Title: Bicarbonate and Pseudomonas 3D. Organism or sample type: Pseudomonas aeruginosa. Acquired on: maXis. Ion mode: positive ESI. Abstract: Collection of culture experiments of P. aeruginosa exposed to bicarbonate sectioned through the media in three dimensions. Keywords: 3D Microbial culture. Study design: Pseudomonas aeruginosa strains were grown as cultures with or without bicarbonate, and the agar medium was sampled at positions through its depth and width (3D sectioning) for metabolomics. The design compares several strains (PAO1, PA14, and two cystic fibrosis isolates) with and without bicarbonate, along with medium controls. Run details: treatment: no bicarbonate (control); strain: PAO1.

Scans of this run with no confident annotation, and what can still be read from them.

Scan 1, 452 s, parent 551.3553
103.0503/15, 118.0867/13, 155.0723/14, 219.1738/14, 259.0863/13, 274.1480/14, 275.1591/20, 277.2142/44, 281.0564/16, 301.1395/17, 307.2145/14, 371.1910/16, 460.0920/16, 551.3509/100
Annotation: Low-mass fragments fit 118.0867 C5H12NO2+.

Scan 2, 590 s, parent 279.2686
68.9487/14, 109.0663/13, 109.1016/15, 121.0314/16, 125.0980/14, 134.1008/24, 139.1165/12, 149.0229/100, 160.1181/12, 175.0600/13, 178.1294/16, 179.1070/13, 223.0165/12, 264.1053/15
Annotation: Low-mass fragments fit 109.1016 C8H13+.

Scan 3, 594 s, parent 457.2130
142.0650/14 [C10H8N+], 170.0698/4 [C10H8N3+], 196.0885/4, 219.0924/6 [C15H11N2+], 220.0940/4, 245.0938/7, 246.1032/100 [C16H12N3+], 247.1086/32, 248.1115/5, 440.1918/5, 441.1834/5 [C28H21N6+ (loss of CH4)], 454.4974/7, 457.2093/7 [C29H25N6+ (precursor)]
Annotation: [M+H]+ of C29H24N6; best candidate, uncertain: Sudan Black B, CC1(C)Nc2cccc3c(N=Nc4ccc(N=Nc5ccccc5)c5ccccc45)ccc(c23)N1.
Possible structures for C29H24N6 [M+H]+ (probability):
- 0.64 Sudan Black B, CC1(C)Nc2cccc3c(N=Nc4ccc(N=Nc5ccccc5)c5ccccc45)ccc(c23)N1
- 0.08 CC1(C)Nc2cccc3ccc(N=Nc4ccc(N=Nc5ccccc5)c5ccccc45)c(c23)N1
- 0.28 not listed

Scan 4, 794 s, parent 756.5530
127.0760/11 [C7H11O2+], 146.9836/12 [C4H4O4P+], 164.9947/11 [C4H6O5P+], 166.1021/11, 184.0731/100 [C5H15NO4P+], 185.0866/10, 226.9513/11, 232.8996/15, 325.3027/11, 339.1750/10 [C25H23O+], 352.2692/11, 551.5038/14 [C35H67O4+], 573.4817/11, 697.4774/11 [C39H70O8P+ (loss of C3H9N)]
Annotation: Tentative composition C42H79NO8P+. Likely class: Glycerophospholipids.
